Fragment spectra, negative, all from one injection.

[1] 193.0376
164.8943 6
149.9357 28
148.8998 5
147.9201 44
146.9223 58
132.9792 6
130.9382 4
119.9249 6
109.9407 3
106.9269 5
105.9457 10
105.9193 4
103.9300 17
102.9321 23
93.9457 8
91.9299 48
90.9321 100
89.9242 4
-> Reads as inorganic or metal-containing ion. Confidence 0.80. The spectrum may be mixed. Elutes at 10.3 min. CE 21.5.

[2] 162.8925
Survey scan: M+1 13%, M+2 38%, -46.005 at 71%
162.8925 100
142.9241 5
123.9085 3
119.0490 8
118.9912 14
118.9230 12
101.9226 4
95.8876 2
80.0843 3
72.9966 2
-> Reads as inorganic or metal-containing ion. A better scan would help confirm this. Confidence 0.78. Elutes at 10.1 min. CE 21.5.

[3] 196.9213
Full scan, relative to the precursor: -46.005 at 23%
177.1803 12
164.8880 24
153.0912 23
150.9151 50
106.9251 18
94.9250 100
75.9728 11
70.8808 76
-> Reads as inorganic or metal-containing ion. Confidence 0.80. Elutes at 10.1 min. CE 21.5.

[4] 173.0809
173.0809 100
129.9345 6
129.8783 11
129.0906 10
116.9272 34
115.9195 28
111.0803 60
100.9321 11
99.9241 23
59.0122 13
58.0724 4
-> Reads as inorganic or metal-containing ion. A better scan would help confirm this. Confidence 0.78. Elutes at 10.1 min. CE 21.5.

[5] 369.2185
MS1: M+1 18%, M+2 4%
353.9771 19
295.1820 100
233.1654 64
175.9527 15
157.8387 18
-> Tentative composition C22H29N2O3-. A better scan would help confirm this. Confidence 0.82. Elutes at 10.1 min. CE 21.5.
Assigned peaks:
  233.1654: C14H21N2O-
  295.1820: C19H23N2O- (loss of C3H6O2)

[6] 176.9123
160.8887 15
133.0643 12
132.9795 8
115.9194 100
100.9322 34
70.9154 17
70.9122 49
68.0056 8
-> Reads as inorganic or metal-containing ion. Confidence 0.80. Elutes at 10.0 min. CE 21.5.

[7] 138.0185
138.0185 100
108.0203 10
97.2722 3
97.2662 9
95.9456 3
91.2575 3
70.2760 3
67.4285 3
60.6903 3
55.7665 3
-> Reads as inorganic or metal-containing ion. A better scan would help confirm this. Confidence 0.78. Elutes at 10.2 min. CE 21.5.

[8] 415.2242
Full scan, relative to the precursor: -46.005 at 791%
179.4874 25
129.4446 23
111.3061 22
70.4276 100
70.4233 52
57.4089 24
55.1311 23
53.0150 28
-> Tentative composition C23H31N2O5-. Another ion of the same compound would help confirm this. Much of the strong signal is not assigned to this ion. Elutes at 10.1 min. CE 21.5.

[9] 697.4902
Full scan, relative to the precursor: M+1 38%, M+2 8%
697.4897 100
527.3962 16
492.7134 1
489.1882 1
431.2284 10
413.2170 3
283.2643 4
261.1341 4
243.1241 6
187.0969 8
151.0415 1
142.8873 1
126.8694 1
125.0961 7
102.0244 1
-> Tentative composition C39H69O10-. Elutes at 10.3 min. CE 21.5.
Assigned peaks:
  187.0969: C9H15O4-
  243.1241: C12H19O5-
  261.1341: C12H21O6-
  283.2643: C18H35O2-
  413.2170: C21H33O8-
  431.2284: C21H35O9-
  527.3962: C30H55O7-
  697.4897: C39H69O10- (precursor)

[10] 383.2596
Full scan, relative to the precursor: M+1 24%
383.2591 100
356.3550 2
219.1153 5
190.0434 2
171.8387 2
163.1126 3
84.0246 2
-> Composition C25H35O3-; not identified further. A better scan would help confirm this. Elutes at 10.3 min. CE 21.5.

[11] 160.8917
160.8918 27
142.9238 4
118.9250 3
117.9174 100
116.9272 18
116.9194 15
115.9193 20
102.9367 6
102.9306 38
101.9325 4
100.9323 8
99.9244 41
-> Reads as inorganic or metal-containing ion. Confidence 0.80. The spectrum may be mixed. Elutes at 10.1 min. CE 21.5.

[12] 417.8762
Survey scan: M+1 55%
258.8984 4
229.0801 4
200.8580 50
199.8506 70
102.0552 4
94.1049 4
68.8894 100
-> Reads as inorganic or metal-containing ion. Confidence 0.80. Elutes at 10.0 min. CE 21.5.

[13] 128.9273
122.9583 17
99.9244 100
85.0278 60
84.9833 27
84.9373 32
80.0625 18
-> Reads as inorganic or metal-containing ion. Confidence 0.80. The spectrum may be mixed. Elutes at 10.0 min. CE 21.5.

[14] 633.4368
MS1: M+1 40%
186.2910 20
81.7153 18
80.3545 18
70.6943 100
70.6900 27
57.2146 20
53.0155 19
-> Tentative composition C37H61O8-. A better scan would help confirm this. Much of the strong signal is not assigned to this ion. Elutes at 10.1 min. CE 21.5.

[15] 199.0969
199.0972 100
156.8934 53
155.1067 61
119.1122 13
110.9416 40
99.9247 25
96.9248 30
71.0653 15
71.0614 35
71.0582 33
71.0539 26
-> Tentative composition C10H15O4-. The spectrum may be mixed. Elutes at 10.2 min. CE 21.5.

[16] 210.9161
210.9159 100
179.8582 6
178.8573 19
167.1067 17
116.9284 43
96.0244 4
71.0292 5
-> Reads as inorganic or metal-containing ion. Confidence 0.80. Elutes at 10.1 min. CE 21.5.

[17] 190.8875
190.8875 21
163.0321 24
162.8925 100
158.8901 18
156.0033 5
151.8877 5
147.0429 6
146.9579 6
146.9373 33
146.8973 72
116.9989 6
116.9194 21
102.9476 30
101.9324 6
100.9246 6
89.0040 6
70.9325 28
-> Reads as inorganic or metal-containing ion. Confidence 0.80. The spectrum may be mixed. Elutes at 10.1 min. CE 21.5.

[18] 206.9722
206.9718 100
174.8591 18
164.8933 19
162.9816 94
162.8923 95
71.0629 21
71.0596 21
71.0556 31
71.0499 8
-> Reads as inorganic or metal-containing ion. Confidence 0.80. The spectrum may be mixed. Elutes at 10.2 min. CE 21.5.

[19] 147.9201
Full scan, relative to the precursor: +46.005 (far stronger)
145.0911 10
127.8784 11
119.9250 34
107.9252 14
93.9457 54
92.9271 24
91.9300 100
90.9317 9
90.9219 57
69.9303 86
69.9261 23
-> Reads as inorganic or metal-containing ion. Confidence 0.80. Elutes at 10.2 min. CE 21.5.

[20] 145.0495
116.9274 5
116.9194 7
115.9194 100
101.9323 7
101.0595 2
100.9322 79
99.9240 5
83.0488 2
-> Reads as inorganic or metal-containing ion. Confidence 0.80. The spectrum may be mixed. Elutes at 10.0 min. CE 21.5.

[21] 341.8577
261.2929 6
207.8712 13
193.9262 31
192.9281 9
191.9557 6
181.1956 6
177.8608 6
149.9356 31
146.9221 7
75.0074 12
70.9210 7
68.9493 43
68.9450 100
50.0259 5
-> Reads as inorganic or metal-containing ion. Confidence 0.80. Elutes at 10.1 min. CE 21.5.

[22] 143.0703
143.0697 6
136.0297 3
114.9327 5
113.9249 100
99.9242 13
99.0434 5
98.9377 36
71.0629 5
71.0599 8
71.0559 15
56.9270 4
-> Reads as inorganic or metal-containing ion. Confidence 0.80. The spectrum may be mixed. Elutes at 10.0 min. CE 21.5.

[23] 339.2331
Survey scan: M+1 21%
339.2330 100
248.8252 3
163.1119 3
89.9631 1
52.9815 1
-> Tentative composition C23H31O2-. Elutes at 10.2 min. CE 21.5.

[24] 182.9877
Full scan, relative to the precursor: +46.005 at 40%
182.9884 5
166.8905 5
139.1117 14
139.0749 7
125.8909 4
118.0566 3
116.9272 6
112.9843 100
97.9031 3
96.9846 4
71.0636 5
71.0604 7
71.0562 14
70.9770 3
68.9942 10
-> Reads as inorganic or metal-containing ion. Confidence 0.80. Elutes at 10.1 min. CE 21.5.

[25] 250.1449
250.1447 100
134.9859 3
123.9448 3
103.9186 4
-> Reads as inorganic or metal-containing ion. A better scan would help confirm this. Confidence 0.78. Elutes at 10.2 min. CE 21.5.

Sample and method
Species: Solanum lycopersicum
MS platform: Thermo Q Exactive Plus Orbitrap
Preparation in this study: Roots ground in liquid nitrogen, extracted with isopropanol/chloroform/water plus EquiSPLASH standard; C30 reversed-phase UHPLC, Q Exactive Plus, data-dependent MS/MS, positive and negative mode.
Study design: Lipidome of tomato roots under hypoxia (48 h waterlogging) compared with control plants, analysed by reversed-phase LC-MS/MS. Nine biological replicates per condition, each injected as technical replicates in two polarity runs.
This injection: method: C30 reversed phase, negative mode; strain: Moneymaker; material: roots; treatment: control (no waterlogging); extract: isopropanol/chloroform/methanol lipid extraction
Data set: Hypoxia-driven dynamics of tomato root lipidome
